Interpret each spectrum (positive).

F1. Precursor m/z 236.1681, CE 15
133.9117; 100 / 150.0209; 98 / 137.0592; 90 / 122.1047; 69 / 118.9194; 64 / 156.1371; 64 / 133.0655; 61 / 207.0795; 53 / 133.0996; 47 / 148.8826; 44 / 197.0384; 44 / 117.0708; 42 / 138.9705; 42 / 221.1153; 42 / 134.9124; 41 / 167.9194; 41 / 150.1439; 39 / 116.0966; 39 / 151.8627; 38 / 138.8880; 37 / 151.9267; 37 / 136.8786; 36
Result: No formula scored well. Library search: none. Eluted at 320 s.

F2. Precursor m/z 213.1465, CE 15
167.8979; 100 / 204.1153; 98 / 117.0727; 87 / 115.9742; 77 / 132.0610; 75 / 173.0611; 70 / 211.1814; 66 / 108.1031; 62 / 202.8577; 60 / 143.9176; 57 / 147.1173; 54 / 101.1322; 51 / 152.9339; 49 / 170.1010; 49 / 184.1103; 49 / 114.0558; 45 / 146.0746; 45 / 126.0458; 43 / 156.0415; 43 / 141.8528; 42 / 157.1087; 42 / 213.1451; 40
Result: Fragments with one fitting formula: 101.1322 C7H17+. No formula scored well. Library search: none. Eluted at 333 s.

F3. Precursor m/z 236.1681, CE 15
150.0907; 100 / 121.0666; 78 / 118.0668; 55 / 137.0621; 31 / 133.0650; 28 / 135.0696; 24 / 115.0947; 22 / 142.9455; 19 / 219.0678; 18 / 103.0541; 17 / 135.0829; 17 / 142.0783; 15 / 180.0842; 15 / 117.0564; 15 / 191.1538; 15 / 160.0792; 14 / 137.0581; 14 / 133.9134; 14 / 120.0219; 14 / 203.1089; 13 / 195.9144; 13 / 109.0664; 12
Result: No formula scored well. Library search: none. Eluted at 199 s.

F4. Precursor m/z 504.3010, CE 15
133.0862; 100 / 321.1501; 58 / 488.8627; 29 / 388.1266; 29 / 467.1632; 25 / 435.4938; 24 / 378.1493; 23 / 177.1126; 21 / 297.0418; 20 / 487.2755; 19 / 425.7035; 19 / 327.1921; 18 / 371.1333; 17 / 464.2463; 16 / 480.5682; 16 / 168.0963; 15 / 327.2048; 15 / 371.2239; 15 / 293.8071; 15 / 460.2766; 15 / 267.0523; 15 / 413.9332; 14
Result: Mass differences fit NH3 to 487.2755. No formula scored well. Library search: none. Eluted at 197 s.

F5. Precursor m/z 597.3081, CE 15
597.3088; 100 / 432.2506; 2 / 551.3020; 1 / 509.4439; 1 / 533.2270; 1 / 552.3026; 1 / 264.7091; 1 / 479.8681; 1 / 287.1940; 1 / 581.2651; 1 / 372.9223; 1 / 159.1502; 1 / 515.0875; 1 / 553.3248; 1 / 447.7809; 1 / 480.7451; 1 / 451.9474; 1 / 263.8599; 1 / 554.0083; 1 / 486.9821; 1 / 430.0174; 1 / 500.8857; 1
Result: Mass differences fit CH2O2 to 551.3020. Fragments with one fitting formula: 159.1502 C8H19N2O+. No formula scored well. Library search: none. Eluted at 244 s.

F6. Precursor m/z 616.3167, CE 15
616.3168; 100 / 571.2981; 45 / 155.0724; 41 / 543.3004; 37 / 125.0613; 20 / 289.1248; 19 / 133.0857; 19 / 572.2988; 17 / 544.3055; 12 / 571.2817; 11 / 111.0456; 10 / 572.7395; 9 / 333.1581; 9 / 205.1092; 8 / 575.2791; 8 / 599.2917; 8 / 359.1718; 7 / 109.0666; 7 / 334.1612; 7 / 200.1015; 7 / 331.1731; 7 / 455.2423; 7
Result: Mass differences fit NH3 to 599.2917, CH3NO to 571.2981. Fragments with one fitting formula: 111.0456 C6H7O2+. No formula scored well. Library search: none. Eluted at 327 s.

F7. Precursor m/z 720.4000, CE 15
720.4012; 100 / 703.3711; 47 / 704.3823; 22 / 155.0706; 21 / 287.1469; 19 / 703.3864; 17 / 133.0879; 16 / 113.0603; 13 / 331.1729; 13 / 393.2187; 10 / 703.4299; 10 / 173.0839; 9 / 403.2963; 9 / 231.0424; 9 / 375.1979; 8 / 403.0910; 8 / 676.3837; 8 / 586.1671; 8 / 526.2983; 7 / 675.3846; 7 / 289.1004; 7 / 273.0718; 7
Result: Mass differences fit NH3 to 703.3711. Ranked ion formulas (unconfirmed): C44H54N3O6+ (86% of fragment height). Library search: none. Eluted at 291 s.

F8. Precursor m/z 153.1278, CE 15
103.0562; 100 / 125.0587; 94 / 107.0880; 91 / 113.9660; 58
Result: Best ion formula, uncertain: C10H17O+. Much of the strong signal is not assigned to this ion. Eluted at 280 s.

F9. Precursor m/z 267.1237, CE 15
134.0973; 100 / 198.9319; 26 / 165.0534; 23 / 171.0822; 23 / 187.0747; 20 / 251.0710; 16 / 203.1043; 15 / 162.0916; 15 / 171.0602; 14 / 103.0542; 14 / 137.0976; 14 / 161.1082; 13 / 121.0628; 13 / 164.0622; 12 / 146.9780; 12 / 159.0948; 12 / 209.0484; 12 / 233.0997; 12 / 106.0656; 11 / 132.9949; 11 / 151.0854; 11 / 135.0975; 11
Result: Best ion formula, uncertain: C14H19O5+. This scan alone may not settle the call. Much of the strong signal is not assigned to this ion. Eluted at 214 s.

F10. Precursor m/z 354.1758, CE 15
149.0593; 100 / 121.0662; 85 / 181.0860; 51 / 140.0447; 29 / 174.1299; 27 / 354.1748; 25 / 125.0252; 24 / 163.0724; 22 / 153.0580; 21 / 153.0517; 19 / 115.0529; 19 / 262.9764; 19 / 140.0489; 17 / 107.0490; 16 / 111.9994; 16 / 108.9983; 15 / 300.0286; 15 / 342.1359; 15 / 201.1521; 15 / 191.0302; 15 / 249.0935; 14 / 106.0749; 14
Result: Fragments with one fitting formula: 140.0447 C5H6N3O2+. No formula scored well. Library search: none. Eluted at 312 s.

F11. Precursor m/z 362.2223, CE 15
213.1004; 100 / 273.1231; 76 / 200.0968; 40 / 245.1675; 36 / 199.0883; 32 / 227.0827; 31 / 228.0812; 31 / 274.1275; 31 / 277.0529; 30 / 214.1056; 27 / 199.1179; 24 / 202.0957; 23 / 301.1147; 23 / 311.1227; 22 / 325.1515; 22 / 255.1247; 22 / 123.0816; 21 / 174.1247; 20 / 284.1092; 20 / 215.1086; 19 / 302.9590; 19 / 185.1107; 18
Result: Fragments with one fitting formula: 123.0816 C8H11O+. No formula scored well. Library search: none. Eluted at 251 s.

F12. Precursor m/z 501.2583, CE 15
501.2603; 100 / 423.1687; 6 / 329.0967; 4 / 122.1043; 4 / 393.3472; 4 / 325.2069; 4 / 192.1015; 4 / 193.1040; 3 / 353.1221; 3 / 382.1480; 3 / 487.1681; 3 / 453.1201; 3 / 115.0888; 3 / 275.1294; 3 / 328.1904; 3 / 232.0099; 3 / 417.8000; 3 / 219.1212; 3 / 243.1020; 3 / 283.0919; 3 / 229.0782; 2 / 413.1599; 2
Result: Likely multiply charged ion. This ion alone may not settle the call. Eluted at 237 s.

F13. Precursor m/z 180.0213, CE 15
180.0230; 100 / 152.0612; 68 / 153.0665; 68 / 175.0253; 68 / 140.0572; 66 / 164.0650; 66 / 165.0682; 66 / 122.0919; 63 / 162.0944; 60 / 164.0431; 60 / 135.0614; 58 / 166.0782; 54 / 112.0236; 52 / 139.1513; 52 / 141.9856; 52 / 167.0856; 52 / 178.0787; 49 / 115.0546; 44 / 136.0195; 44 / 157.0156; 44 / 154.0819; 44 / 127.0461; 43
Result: Best ion formula, uncertain: C9H7ClNO+. This scan alone may not settle the call. Much of the strong signal is not assigned to this ion. Eluted at 271 s.

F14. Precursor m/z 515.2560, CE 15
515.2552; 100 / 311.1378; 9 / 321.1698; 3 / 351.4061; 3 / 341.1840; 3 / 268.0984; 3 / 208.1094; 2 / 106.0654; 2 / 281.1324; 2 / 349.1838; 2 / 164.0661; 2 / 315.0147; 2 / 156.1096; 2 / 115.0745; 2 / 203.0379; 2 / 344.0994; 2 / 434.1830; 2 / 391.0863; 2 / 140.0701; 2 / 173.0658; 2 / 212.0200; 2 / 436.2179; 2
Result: Likely multiply charged ion. This ion alone may not settle the call. The spectrum may be mixed. Eluted at 349 s.

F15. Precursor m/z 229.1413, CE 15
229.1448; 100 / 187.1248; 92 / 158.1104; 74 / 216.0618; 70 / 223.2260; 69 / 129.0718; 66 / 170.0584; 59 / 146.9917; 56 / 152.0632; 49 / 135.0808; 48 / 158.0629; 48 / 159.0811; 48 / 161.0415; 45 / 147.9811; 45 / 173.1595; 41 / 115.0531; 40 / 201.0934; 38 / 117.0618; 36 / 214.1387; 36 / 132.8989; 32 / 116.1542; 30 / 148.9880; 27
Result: No formula scored well. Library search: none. Eluted at 191 s.

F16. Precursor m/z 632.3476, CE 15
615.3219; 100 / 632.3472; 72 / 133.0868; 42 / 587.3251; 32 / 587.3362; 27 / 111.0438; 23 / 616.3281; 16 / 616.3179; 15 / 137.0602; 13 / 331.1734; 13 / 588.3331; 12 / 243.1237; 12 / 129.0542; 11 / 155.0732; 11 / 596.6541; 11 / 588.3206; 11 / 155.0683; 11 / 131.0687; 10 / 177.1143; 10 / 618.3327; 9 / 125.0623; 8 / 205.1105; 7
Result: Mass differences fit NH3 to 615.3219, CH3NO to 587.3251. Ranked ion formulas (unconfirmed): C37H47FN3O5+ (96% of fragment height). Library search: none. Eluted at 230 s.

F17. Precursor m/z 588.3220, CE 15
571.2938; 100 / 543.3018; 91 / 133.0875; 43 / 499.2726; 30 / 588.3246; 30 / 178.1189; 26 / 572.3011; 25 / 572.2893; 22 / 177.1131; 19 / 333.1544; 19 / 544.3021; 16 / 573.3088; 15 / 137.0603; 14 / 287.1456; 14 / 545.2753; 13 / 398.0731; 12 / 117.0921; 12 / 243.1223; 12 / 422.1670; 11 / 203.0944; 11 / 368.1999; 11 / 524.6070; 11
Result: Mass differences fit NH3 to 571.2938, CH3NO to 543.3018. Fragments with one fitting formula: 117.0921 C6H13O2+. No formula scored well. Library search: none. Eluted at 208 s.

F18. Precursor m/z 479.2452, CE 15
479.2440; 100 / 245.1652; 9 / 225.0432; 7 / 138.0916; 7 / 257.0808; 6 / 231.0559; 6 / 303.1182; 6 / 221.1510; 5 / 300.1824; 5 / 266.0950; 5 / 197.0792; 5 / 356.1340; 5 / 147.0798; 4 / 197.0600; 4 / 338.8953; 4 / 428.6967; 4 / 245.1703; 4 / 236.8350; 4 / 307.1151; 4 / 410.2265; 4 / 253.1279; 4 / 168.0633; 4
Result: Likely multiply charged ion. This ion alone may not settle the call. The spectrum may be mixed. Eluted at 223 s.

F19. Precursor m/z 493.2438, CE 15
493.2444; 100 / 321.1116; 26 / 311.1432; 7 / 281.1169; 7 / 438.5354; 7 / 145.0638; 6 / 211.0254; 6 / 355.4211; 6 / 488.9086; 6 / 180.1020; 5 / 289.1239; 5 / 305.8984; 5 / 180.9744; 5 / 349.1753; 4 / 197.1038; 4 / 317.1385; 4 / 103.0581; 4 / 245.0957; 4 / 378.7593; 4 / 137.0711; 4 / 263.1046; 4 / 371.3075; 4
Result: Likely multiply charged ion. This ion alone may not settle the call. Eluted at 334 s.

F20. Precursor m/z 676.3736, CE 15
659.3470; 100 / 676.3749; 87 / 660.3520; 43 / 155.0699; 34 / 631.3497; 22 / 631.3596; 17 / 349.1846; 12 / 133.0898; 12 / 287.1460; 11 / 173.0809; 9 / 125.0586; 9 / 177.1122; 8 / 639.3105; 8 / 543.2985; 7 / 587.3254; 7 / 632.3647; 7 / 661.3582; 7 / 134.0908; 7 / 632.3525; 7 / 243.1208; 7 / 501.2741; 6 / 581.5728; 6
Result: Mass differences fit NH3 to 659.3470, CH3NO to 631.3497. Ranked ion formulas (unconfirmed): C40H49F3N3O3+ (96% of fragment height). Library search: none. Eluted at 257 s.

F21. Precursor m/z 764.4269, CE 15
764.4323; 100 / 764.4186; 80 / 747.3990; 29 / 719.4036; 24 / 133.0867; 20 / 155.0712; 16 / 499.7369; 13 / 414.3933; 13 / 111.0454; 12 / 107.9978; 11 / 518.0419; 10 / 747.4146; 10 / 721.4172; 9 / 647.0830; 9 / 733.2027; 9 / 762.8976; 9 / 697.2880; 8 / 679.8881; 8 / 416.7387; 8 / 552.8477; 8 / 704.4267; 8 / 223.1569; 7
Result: Mass differences fit NH3 to 747.3990, CH3NO to 719.4036. Fragments with one fitting formula: 111.0454 C6H7O2+. No formula scored well. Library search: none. Eluted at 331 s.

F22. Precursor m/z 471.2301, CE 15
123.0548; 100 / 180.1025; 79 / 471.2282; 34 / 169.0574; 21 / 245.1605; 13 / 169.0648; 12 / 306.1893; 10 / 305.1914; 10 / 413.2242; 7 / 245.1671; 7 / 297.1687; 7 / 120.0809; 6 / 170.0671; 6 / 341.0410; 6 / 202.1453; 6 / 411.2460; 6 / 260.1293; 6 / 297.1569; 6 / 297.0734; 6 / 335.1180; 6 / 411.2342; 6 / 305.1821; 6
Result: Fragments with one fitting formula: 120.0809 C8H10N+. Ranked ion formulas (unconfirmed): C17H35N4O11+ (88% of fragment height). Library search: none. The spectrum may be mixed. Eluted at 299 s.

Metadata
Instrument: Waters SYNAPT G2-S
